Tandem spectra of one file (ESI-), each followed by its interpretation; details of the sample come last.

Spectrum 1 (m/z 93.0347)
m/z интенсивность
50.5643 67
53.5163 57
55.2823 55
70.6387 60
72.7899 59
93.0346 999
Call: Tentative composition C6H5O-. May be an in-source fragment. Eluted at 8.5 min. Collision energy 30.

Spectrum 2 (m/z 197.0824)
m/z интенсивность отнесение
51.9009 44
59.0140 752 C2H3O2-
61.9886 59
88.8722 57
137.0840 50
140.9515 105
152.9052 57
153.0924 999 C9H13O2-
153.9488 51
162.8394 80
168.9463 62
172.9032 44
197.0819 76 precursor
Call: C10H13O4-; most likely C10H14O4 as [M-H]-. No structure assigned. (p = 0.76). Eluted at 8.7 min. Collision energy 30.

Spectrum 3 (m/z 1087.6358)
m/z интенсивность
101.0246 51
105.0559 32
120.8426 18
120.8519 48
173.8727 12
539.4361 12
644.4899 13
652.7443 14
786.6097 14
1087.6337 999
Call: Unknown. Eluted at 9.0 min. Collision energy 30.

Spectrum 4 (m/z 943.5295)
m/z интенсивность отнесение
67.9172 259
71.0138 100 C3H3O2-
75.0088 103 C2H3O3-
85.0295 90 C4H5O2-
89.0245 45 C3H5O3-
95.0140 41 C5H3O2-
99.0088 60 C4H3O3-
101.0245 130 C4H5O3-
113.0247 93 C5H5O3-
192.8271 38
772.5749 62
938.7344 45
940.5341 41
943.5280 999 precursor
Call: Tentative composition C48H79O18-. This scan alone may not settle the call. (p = 0.87). Eluted at 9.0 min. Collision energy 30.

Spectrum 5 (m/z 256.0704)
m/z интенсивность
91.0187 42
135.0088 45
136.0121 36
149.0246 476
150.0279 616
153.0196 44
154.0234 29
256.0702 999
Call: Composition C15H11O4-; not identified further. The selected precursor is its M+1 isotope peak. Eluted at 9.1 min. Collision energy 30.

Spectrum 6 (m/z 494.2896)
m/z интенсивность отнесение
54.9235 52
67.9564 56
78.9591 755 O3P-
110.9855 44 CH4O4P-
122.9853 109 C2H4O4P-
168.0431 209 C4H11NO4P-
182.0592 95 C5H13NO4P-
405.2059 119 C19H34O7P-
435.2166 96 C20H36O8P-
471.2419 43
494.2899 999 precursor
Call: C23H45NO8P-; most likely C23H46NO8P as [M-H]-. No structure assigned. Likely class: Glycerophospholipids. (p = 0.73). Eluted at 9.2 min. Collision energy 30.

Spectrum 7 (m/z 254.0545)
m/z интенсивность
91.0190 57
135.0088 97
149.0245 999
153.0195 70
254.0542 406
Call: Tentative composition C15H9O4-. The selected precursor is its M+1 isotope peak. (p = 0.70). Eluted at 9.2 min. Collision energy 30.

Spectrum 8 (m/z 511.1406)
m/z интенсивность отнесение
69.0713 77 C5H9-
149.0245 364 C8H5O3-
255.0666 999 C15H11O4-
256.0702 62
Call: Tentative composition C30H23O8-. This ion alone may not settle the call. (p = 0.63). Eluted at 9.3 min. Collision energy 30.

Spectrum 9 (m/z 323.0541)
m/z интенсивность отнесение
149.0245 423 C8H5O3-
255.0665 999 C15H11O4-
256.0706 81
Call: [M-H+HCOONa]- of C15H12O4; a weak lead is Liquiritigenin, O=C1CC(c2ccc(O)cc2)Oc2cc(O)ccc21 or something close to it. This ion alone may not settle the call. (p = 0.63). Eluted at 9.3 min. Collision energy 30.

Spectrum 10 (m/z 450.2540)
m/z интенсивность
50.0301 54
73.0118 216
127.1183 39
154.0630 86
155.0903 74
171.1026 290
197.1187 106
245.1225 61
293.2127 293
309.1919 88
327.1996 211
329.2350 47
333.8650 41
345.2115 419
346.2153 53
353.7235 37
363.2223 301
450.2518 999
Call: Candidate ion formulas, none certain: C21H40NO7S- (84% of fragment height). Eluted at 9.3 min. Collision energy 30.

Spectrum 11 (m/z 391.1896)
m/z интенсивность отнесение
78.9591 880 O3P-
96.9696 110 H2O4P-
391.1892 999 precursor
Call: Tentative composition C18H32O7P-. (p = 0.67). Eluted at 10.0 min. Collision energy 30.

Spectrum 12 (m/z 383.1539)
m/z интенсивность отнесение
68.0374 27
68.0404 32
96.9601 443 HO4S-
205.8777 19
356.2454 18
383.1537 999 precursor
Call: Tentative composition C19H27O6S-. (p = 0.63). Eluted at 10.0 min. Collision energy 30.
Chance of each structure for C19H28O6S [M-H]-: 3beta-sulfooxy-16alpha-hydroxy-androst-5-en-17-one, CC12CCC3C(CC=C4CC(OS(=O)(=O)O)CCC43C)C1CC(O)C2=O, p=42%; CC12CCC3C(CC=C4CC(O)(OS(=O)(=O)O)CCC43C)C1CCC2=O, p=3%; not listed, p=55%

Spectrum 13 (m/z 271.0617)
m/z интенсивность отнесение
165.0193 999 C8H5O4-
271.0613 810 precursor
Call: Tentatively BIDD:ER0071, O=C1c2c(O)cc(O)cc2OCC1c1ccc(O)cc1 (C15H12O5, [M-H]-). Likely class: Isoflavonoids. (p = 0.60). Eluted at 10.2 min. Collision energy 30.
Chance of each structure for C15H12O5 [M-H]-: BIDD:ER0071, O=C1c2c(O)cc(O)cc2OCC1c1ccc(O)cc1, p=60%; 8-Hydroxydihydrodaidzein, O=C1c2ccc(O)c(O)c2OCC1c1ccc(O)cc1, p=4%; 5,7-dihydroxy-3-(4-hydroxyphenyl)-3,4-dihydrochromen-2-one, O=C1Oc2cc(O)cc(O)c2CC1c1ccc(O)cc1, p=4%; 6-Hydroxydihydrodaidzein, O=C1c2cc(O)c(O)cc2OCC1c1ccc(O)cc1, p=3%; not listed, p=29%

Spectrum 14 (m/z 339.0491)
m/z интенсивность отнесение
67.9180 63
67.9217 44
165.0194 467 C8H5O4-
271.0615 999 C15H11O5-
272.0662 61
Call: C16H12NaO7-; most likely C15H12O5 as [M-H+HCOONa]-. No structure assigned. This ion alone may not settle the call. (p = 0.78). Eluted at 10.3 min. Collision energy 30.

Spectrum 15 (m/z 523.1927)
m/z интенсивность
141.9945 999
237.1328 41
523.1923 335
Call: Candidate ion formulas, none certain: C28H31N2O6S- (94% of fragment height). Eluted at 10.3 min. Collision energy 30.

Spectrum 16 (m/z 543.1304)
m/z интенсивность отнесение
99.9186 94
165.0193 373 C8H5O4-
195.9996 84
271.0615 999 C15H11O5-
363.6681 95
Call: Tentative composition C30H23O10-. (p = 0.89). Eluted at 10.3 min. Collision energy 30.

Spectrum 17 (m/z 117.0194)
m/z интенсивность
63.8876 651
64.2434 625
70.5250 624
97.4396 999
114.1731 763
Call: Tentative composition C4H5O4-. This scan alone may not settle the call. Some main peaks are unassigned, so the spectrum may be mixed. The spectrum may be mixed. Eluted at 10.3 min. Collision energy 30.

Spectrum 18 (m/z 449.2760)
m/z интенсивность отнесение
91.0400 274 C3H7O3-
118.9356 51
120.0124 88
128.1173 52
149.0652 48
171.1021 106 C9H15O3-
207.8300 49
211.1342 106 C12H19O3-
229.1455 96 C12H21O4-
289.7627 57
311.2244 283 C18H31O4-
329.2335 999 C18H33O5-
330.2310 67
403.2676 258
403.4940 52
Call: Tentative composition C22H41O9-. (p = 0.85). Eluted at 10.5 min. Collision energy 30.

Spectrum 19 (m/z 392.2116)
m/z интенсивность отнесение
61.9883 6
79.9574 40
80.9649 15 HO3S-
98.0542 8
106.9809 37 C2H3O3S-
124.0074 39 C2H6NO3S-
222.8636 5
264.0905 19 C10H18NO5S-
279.9514 6
280.0861 80 C10H18NO6S-
312.1609 13
375.3023 5
392.2113 999 precursor
Call: A weak lead: FA 16:1;O2 amide of taurine, C18H35NO6S, [M-H]-. (p = 0.64). Eluted at 10.5 min. Collision energy 30.

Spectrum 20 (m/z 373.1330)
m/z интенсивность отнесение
57.0346 218 C3H5O-
61.9882 50
79.9574 292
80.9651 48 HO3S-
99.0814 135 C6H11O-
178.0632 32
193.0867 136 C11H13O3-
273.0437 521 C11H13O6S-
373.1328 999 precursor
Call: Tentative composition C17H25O7S-. (p = 0.84). Eluted at 10.7 min. Collision energy 30.

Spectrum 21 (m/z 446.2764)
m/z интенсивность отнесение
96.9600 89
141.1285 49 C9H17O-
144.1031 61 C7H14NO2-
164.0716 61 C9H10NO2-
171.1389 352 C10H19O2-
195.1758 161 C13H23O-
257.1486 55
257.1758 999 C14H25O4-
258.1790 41
402.2390 71
Call: C22H40NO8-; most likely C21H39NO6 as [M+HCOO]-. No structure assigned. Likely class: Fatty Acyls. (p = 0.76). Eluted at 10.9 min. Collision energy 30.

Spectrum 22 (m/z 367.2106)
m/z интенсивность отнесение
67.9434 31
120.0124 23
143.1078 9 C8H15O2-
181.0852 9 C8H14NaO3-
183.1004 17 C8H16NaO3-
193.0848 37 C9H14NaO3-
222.0878 18
291.1948 35 C16H28NaO3-
303.1954 9 C17H28NaO3-
305.2104 10 C17H30NaO3-
349.2003 63 C18H30NaO5-
350.2023 6
367.2104 999 precursor
Call: Tentative composition C18H32NaO6-. This ion alone may not settle the call. (p = 0.81). Eluted at 10.9 min. Collision energy 30.

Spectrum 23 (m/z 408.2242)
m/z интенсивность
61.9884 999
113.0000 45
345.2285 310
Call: Tentative composition C18H34NO9-. This ion alone may not settle the call. (p = 0.70). Eluted at 11.0 min. Collision energy 30.

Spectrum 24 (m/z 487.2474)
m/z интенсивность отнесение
67.9823 62
78.9590 999 O3P-
96.9696 186 H2O4P-
487.2464 944 precursor
Call: Tentative composition C24H40O8P-. (p = 0.69). Eluted at 11.0 min. Collision energy 30.
Chance of each structure for C24H41O8P [M-H]-: CC(CCC(=O)O)C1CCC2C3C(O)CC4CC(O)(OP(=O)(O)O)CCC4(C)C3CCC12C, p=34%; CC(CCC(=O)O)C1CCC2C3C(O)CC4CC(OP(=O)(O)O)CCC4(C)C3CC(O)C12C, p=11%; CC(CCC(=O)OP(=O)(O)O)C1CCC2C3C(O)CC4CC(O)CCC4(C)C3CC(O)C12C, p=9%; CC(CCC(=O)O)C1CCC2C3C(CCC12C)C1(C)CCC(O)CC1CC3(O)OP(=O)(O)O, p=7%; not listed, p=39%

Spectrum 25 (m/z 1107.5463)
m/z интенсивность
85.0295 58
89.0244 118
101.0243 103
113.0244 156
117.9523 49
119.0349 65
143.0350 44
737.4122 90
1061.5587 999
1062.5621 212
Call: No confident match or formula. Eluted at 11.5 min. Collision energy 30.

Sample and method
Acquired on: Thermo Scientific Q Exactive Plus
